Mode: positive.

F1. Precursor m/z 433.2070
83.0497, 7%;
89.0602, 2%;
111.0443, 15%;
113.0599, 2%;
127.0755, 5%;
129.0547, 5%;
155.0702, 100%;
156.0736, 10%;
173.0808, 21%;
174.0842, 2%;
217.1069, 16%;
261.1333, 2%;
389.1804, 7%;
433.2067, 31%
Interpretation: Tentatively 1,4,7,14,17,20-hexaoxacyclohexacosane-8,13,21,26-tetrone, O=C1CCCCC(=O)OCCOCCOC(=O)CCCCC(=O)OCCOCCO1 (C20H32O10, [M+H]+). Likely class: Carboxylic acids and derivatives. Estimated probability 0.67. Elutes at 130 s.
Peaks:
  433.2067 precursor
  389.1804 C18H29O9+ loss of C2H4O
  217.1069 C10H17O5+
  129.0547 C6H9O3+
  127.0755 C7H11O2+
  111.0443 C6H7O2+
  83.0497 C5H7O+
Ranked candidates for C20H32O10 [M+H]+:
  0.67 1,4,7,14,17,20-hexaoxacyclohexacosane-8,13,21,26-tetrone, O=C1CCCCC(=O)OCCOCCOC(=O)CCCCC(=O)OCCOCCO1
  0.33 something else

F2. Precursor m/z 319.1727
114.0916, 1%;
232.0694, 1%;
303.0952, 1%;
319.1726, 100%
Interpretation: Best ion formula, uncertain: C13H28NaO7+. This ion alone may not settle the call. Elutes at 125 s.

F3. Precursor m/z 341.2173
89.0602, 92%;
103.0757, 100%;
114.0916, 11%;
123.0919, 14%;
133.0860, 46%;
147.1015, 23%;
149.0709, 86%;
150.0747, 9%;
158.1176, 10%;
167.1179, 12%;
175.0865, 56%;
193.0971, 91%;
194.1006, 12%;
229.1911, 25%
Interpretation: Tentatively COCCOCCOCCOCCOCCOCCOCCO or a related isomer (C15H32O8, [M+H]+). Elutes at 133 s.

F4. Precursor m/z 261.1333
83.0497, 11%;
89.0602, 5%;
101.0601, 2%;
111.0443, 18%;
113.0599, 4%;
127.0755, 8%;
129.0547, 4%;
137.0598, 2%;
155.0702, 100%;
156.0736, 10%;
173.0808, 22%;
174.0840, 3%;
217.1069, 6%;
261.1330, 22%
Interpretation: Probably not a sample metabolite as such: magnesium adduct ion, MgC12H19N3O2+. Estimated probability 0.65. Elutes at 129 s.

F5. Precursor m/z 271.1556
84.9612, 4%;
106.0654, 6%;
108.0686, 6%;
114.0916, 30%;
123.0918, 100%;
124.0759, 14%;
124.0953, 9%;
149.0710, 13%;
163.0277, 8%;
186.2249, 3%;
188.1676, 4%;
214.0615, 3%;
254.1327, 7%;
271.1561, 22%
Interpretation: Ion C15H19N4O+, likely [M+H]+ of C15H18N4O; structure open. Estimated probability 0.80. Elutes at 135 s.
Peaks:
  271.1561 precursor
  149.0710 C8H9N2O+ loss of C7H10N2
  124.0759 C7H10NO+ loss of C8H9N3
  123.0918 C7H11N2+ loss of C8H8N2O
  114.0916 C6H12NO+ loss of C9H7N3
  106.0654 C7H8N+ loss of C8H11N3O
Ranked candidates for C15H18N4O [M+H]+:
  0.16 1,3-bis(3-amino-4-methylphenyl)urea, Cc1ccc(NC(=O)Nc2ccc(C)c(N)c2)cc1N
  0.14 1,3-bis(5-amino-2-methylphenyl)urea, Cc1ccc(N)cc1NC(=O)Nc1cc(N)ccc1C
  0.70 something else

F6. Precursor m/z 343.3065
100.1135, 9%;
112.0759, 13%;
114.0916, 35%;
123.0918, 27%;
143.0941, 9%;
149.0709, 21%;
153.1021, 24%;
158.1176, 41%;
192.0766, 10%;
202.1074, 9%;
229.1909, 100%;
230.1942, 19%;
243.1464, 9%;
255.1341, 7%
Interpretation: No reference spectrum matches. Formula candidates: C18H39N4O2+ (score 0.17, explains 69%). Small ions: 123.0918 C7H11N2+. Elutes at 132 s.

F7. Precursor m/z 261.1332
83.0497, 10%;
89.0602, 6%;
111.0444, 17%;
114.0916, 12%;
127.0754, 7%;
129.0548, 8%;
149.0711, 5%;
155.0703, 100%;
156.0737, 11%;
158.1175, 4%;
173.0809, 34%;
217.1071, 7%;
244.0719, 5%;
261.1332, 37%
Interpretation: Probably not a sample metabolite as such: magnesium adduct ion, MgC12H19N3O2+. Estimated probability 0.65. Elutes at 135 s.

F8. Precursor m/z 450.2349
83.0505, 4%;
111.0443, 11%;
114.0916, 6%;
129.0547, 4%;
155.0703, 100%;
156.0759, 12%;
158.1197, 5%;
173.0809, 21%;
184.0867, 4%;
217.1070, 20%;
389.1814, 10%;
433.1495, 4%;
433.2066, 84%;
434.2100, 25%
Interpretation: [M+NH4]+ of C20H32O10, probably 1,4,7,14,17,20-hexaoxacyclohexacosane-8,13,21,26-tetrone, O=C1CCCCC(=O)OCCOCCOC(=O)CCCCC(=O)OCCOCCO1. Likely class: Carboxylic acids and derivatives. Estimated probability 0.73. Elutes at 126 s.
Peaks:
  433.2066 C20H33O10+ loss of NH3
  389.1814 C18H29O9+ loss of C2H7NO
  217.1070 C10H17O5+
  129.0547 C6H9O3+
  111.0443 C6H7O2+
Ranked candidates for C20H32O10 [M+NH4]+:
  0.73 1,4,7,14,17,20-hexaoxacyclohexacosane-8,13,21,26-tetrone, O=C1CCCCC(=O)OCCOCCOC(=O)CCCCC(=O)OCCOCCO1
  0.27 something else

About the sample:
Source: Homo sapiens
Mass spectrometer: Q Exactive
Preparation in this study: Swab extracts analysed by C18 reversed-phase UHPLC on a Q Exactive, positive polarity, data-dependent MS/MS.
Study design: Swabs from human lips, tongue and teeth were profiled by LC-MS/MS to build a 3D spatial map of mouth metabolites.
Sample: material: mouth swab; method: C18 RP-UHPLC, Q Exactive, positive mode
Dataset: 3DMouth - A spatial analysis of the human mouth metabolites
